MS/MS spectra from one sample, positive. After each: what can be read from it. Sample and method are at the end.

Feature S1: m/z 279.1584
95.0852 11 C7H11+
109.1006 11 C8H13+
112.9829 9
113.9045 9
114.1254 10
122.0713 8
125.0942 9
126.9000 10
135.1162 10 C10H15+
149.0234 100 C8H5O3+
201.0464 44
217.8106 9
219.0536 15
261.0580 21
Result: C16H23O4+; most likely C16H22O4 as [M+H]+. No structure assigned. (p = 0.86). RT 4832 s.
Structure candidates for C16H22O4 [M+H]+, most likely first: 0.19 Dibutyl phthalate, CCCCOC(=O)c1ccccc1C(=O)OCCCC; 0.05 Diisobutyl phthalate, CC(C)COC(=O)c1ccccc1C(=O)OCC(C)C; 0.04 Octyl hydrogen phthalate, CCCCCCCCOC(=O)c1ccccc1C(=O)O; 0.72 other

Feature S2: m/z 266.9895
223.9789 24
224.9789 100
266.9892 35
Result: Likely inorganic or metal-containing ion. (p = 0.80). RT 4855 s.

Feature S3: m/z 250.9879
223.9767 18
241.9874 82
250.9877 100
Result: Likely inorganic or metal-containing ion. (p = 0.80). RT 4911 s.

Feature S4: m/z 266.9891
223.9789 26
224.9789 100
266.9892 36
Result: Likely inorganic or metal-containing ion. (p = 0.80). RT 4918 s.

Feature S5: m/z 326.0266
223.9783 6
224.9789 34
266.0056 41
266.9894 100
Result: Precursor loses C2H4O2 to 266.0056. Tentative formulas, best first: C12H12N3O4S2+ 0.45. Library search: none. RT 4880 s.

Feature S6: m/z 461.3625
103.1261 5
123.0455 6
123.1161 6 C9H15+
138.0008 11
149.0234 100 C8H5O3+
171.8362 7
222.9766 23
223.9777 15
228.2322 6
233.1251 7
285.3055 7
327.2379 8
374.1316 7
440.7487 6
453.1249 7
Result: Ion formula probably C29H49O4+. This ion alone may not settle the call. (p = 0.53). RT 4867 s.

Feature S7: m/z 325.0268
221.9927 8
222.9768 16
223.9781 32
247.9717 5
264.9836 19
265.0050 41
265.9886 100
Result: Likely metal adduct ion. (p = 0.52). RT 4820 s.

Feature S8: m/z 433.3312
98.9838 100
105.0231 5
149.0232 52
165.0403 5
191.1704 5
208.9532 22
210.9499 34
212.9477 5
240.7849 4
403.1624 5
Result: Ion formula probably C27H45O4+. A better scan would help confirm this. Some main peaks are unassigned, so the spectrum may be mixed. RT 4896 s.

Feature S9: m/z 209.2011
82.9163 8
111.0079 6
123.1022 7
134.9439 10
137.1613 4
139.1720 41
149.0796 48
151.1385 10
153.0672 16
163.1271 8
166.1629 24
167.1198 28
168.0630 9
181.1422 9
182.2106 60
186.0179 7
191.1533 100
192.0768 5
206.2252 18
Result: Composition C13H25N2+; not identified further. A better scan would help confirm this. Some main peaks are unassigned, so the spectrum may be mixed. RT 4801 s.

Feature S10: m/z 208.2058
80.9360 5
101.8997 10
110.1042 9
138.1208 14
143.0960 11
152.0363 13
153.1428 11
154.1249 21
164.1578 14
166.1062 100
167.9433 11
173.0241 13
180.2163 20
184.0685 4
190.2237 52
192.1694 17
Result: Ion formula probably C14H26N+. Some main peaks are unassigned, so the spectrum may be mixed. RT 4744 s.

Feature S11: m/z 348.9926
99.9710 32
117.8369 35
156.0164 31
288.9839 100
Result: Likely inorganic or metal-containing ion. (p = 0.65). RT 4851 s.

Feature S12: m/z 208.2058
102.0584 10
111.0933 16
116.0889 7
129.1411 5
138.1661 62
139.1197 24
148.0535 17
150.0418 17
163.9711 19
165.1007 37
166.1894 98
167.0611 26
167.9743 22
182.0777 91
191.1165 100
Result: Ion formula probably C14H26N+. Some main peaks are unassigned, so the spectrum may be mixed. RT 4931 s.

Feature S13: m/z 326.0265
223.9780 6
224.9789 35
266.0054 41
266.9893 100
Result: Precursor loses C2H4O2 to 266.0054. Tentative formulas, best first: C14H7F3NO5+ 0.33. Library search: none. RT 4775 s.

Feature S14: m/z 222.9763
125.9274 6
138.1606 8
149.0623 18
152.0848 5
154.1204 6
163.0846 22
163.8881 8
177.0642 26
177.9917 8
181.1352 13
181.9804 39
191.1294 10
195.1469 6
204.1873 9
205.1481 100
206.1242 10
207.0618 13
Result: Likely inorganic or metal-containing ion. A better scan would help confirm this. (p = 0.78). RT 4816 s.

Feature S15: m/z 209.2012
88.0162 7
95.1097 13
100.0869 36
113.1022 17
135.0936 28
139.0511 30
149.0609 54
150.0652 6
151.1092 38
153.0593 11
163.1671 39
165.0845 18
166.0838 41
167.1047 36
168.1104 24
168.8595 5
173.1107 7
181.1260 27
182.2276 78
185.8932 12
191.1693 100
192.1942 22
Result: Composition C13H25N2+; not identified further. A better scan would help confirm this. Some main peaks are unassigned, so the spectrum may be mixed. RT 4926 s.

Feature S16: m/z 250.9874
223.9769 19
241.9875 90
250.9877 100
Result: Likely inorganic or metal-containing ion. A better scan would help confirm this. (p = 0.78). RT 4784 s.

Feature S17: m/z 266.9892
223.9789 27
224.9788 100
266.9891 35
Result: Likely inorganic or metal-containing ion. (p = 0.80). RT 4792 s.

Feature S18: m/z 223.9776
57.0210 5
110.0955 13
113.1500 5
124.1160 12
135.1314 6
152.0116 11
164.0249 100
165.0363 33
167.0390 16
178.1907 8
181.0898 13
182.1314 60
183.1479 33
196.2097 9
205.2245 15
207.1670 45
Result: Likely inorganic or metal-containing ion. A better scan would help confirm this. (p = 0.78). RT 4888 s.

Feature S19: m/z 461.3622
138.0002 8
146.0004 6
149.0233 100 C8H5O3+
166.9611 7
181.0589 6
206.1421 7
222.9777 12
238.2906 8
274.9675 6
290.2142 7
322.7977 7
335.2890 7
336.6757 7
363.8798 7
Result: C29H49O4+; most likely C29H48O4 as [M+H]+. No structure assigned. A better scan would help confirm this. (p = 0.74). RT 4928 s.
Structure candidates for C29H48O4 [M+H]+, most likely first: 0.07 1-O-decyl 2-O-undecyl benzene-1,2-dicarboxylate, CCCCCCCCCCCOC(=O)c1ccccc1C(=O)OCCCCCCCCCC; 0.07 2-henicosoxycarbonylbenzoic acid, CCCCCCCCCCCCCCCCCCCCCOC(=O)c1ccccc1C(=O)O; 0.03 1-O-butyl 2-O-heptadecyl benzene-1,2-dicarboxylate, CCCCCCCCCCCCCCCCCOC(=O)c1ccccc1C(=O)OCCCC; 0.83 other

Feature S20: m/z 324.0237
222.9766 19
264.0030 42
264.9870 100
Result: Precursor loses C2H4O2 to 264.0030. Tentative formulas, best first: C11H12NNaO7P+ 0.25; C6H16NO10P2+ 0.09. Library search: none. RT 4821 s.

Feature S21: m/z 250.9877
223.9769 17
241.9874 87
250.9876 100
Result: Likely inorganic or metal-containing ion. A better scan would help confirm this. (p = 0.78). RT 4847 s.

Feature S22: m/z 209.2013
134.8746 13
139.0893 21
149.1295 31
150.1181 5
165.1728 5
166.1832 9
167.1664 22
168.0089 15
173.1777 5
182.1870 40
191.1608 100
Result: Composition C13H25N2+; not identified further. A better scan would help confirm this. Some main peaks are unassigned, so the spectrum may be mixed. RT 4863 s.

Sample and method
Species: Homo sapiens
Mass spectrometer: LTQ Orbitrap Velos
Study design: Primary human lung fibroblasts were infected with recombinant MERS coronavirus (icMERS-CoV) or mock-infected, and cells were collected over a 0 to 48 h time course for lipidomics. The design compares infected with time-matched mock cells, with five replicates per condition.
Run details: time: 0 h; material: primary lung fibroblasts; treatment: mock infection (no virus); method: lipidomics LC-MS/MS, positive mode, HSS T3, LTQ Orbitrap Velos
Data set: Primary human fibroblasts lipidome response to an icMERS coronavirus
